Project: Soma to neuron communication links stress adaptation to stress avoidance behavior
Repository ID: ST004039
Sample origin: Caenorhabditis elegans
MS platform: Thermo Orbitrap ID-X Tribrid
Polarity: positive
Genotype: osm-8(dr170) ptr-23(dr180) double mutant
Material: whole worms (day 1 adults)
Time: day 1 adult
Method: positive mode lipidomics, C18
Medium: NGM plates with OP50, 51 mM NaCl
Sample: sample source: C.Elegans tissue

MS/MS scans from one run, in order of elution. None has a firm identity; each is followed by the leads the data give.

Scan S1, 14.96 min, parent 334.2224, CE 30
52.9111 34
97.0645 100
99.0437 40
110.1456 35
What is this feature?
Ion formula C16H32NO6+; adduct and structure open. A better scan would help confirm this. The spectrum may be mixed.
Fragment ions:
- 99.0437 C5H7O2+
- 97.0645 C6H9O+

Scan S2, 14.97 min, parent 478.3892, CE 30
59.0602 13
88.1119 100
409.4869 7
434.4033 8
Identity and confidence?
Ion formula probably C29H52NO4+. Likely class: Steroids and steroid derivatives. The spectrum may be mixed.
Fragment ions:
- 88.1119 C5H14N+

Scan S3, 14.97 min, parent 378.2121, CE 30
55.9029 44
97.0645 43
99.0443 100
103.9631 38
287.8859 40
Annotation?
Ion formula probably C17H32NO8+.
Fragment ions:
- 99.0443 C5H7O2+
- 97.0645 C6H9O+

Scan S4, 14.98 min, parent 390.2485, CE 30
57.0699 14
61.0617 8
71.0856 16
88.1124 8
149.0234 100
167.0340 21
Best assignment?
Fragments with one fitting formula: 71.0856 C5H11+, 57.0699 C4H9+.

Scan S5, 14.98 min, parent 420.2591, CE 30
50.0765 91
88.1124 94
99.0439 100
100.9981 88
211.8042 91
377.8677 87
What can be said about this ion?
Ion formula probably C20H38NO8+. Some main peaks are unassigned, so the spectrum may be mixed.

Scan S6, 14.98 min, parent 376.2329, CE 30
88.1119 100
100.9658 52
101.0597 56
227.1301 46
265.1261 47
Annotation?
Ion formula probably C18H34NO7+. Another ion of the same compound would help confirm this.
Fragment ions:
- 227.1301 C15H17NO+•
- 101.0597 C5H9O2+
- 88.1119 C5H14N+

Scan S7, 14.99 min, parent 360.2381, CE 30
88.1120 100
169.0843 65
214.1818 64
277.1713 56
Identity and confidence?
Ion formula probably C18H34NO6+. Another ion of the same compound would help confirm this.

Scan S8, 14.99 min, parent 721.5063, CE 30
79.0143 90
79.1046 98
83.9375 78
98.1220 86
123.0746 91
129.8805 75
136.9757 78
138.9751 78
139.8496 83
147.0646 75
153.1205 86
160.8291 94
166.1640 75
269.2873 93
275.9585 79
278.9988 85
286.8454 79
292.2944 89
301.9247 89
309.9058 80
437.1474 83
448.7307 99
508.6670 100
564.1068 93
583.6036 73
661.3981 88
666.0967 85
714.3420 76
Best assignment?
Ion formula probably C44H70N2O4P+. Another ion of the same compound would help confirm this. Some main peaks are unassigned, so the spectrum may be mixed.

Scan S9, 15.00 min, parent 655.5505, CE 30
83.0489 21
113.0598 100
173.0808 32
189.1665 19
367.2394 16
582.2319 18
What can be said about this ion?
Ion formula probably C39H75O7+. Another ion of the same compound would help confirm this.
Fragment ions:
- 173.0808 C8H13O4+
- 113.0598 C6H9O2+
- 83.0489 C5H7O+

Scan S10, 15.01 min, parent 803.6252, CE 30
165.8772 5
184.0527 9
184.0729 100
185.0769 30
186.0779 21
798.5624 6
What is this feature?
Ion formula probably C44H88N2O8P+. Another ion of the same compound would help confirm this.
Fragment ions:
- 184.0729 C5H15NO4P+

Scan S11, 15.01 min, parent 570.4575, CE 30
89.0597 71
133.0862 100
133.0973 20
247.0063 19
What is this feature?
Ion C29H64NO9+, likely [M+NH4]+ of C29H60O9; structure open. Likely class: Organooxygen compounds. A better scan would help confirm this.
Chance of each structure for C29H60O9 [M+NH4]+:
- CCCCCCCCCCCCCOCCOCCOCCOCCOCCOCCOCCOCCO, p=0.29
- CC(C)CCCCCCCCCCOCCOCCOCCOCCOCCOCCOCCOCCO, p=0.04
- CCCCCCCCCCCCOCC(C)OCCOCCOCCOCCOCCOCCOCCO, p=0.03
- not listed, p=0.64
Fragment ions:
- 133.0862 C6H13O3+
- 89.0597 C4H9O2+

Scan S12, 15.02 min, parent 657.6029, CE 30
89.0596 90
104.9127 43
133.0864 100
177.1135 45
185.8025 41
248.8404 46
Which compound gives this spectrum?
Ion formula probably C40H81O6+.

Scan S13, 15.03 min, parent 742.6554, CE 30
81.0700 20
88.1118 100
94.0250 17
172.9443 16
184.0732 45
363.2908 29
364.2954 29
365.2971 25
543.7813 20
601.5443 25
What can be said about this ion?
Fragments with one fitting formula: 88.1118 C5H14N+, 81.0700 C6H9+.

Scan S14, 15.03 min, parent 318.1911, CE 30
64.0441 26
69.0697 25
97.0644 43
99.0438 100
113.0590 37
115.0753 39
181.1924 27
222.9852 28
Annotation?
Ion C15H28NO6+, likely [M+NH4]+ of C15H24O6; structure open. A better scan would help confirm this.
Fragment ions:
- 115.0753 C6H11O2+
- 113.0590 C6H9O2+
- 99.0438 C5H7O2+
- 97.0644 C6H9O+
- 69.0697 C5H9+

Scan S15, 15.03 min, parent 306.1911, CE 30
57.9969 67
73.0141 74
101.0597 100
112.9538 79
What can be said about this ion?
Ion formula probably C14H28NO6+. A better scan would help confirm this. Some main peaks are unassigned, so the spectrum may be mixed.

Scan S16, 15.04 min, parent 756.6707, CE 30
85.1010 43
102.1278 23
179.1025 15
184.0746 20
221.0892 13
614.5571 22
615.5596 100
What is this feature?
Ion formula probably C45H90NO7+. A better scan would help confirm this. The spectrum may be mixed.

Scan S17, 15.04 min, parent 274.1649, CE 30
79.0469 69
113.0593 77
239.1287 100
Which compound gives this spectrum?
Ion formula probably C13H24NO5+. A better scan would help confirm this. The spectrum may be mixed.

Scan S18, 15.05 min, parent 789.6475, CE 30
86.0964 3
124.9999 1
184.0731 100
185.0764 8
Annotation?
Ion formula probably C44H90N2O7P+. The spectrum may be mixed.
Fragment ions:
- 184.0731 C5H15NO4P+

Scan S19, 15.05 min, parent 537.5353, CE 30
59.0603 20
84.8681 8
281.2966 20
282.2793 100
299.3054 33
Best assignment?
Ion C34H69N2O2+, likely [M+H]+ of C34H68N2O2; structure open. Likely class: Fatty Acyls.
Chance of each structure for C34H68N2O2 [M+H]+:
- N-[2-(hexadecanoylamino)ethyl]hexadecanamide, CCCCCCCCCCCCCCCC(=O)NCCNC(=O)CCCCCCCCCCCCCCC, p=0.48
- 2-hexyl-N-[2-(2-hexyldecanoylamino)ethyl]decanamide, CCCCCCCCC(CCCCCC)C(=O)NCCNC(=O)C(CCCCCC)CCCCCCCC, p=0.08
- not listed, p=0.44
Fragment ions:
- 299.3054 C18H39N2O+
- 282.2793 C18H36NO+
- 59.0603 C2H7N2+
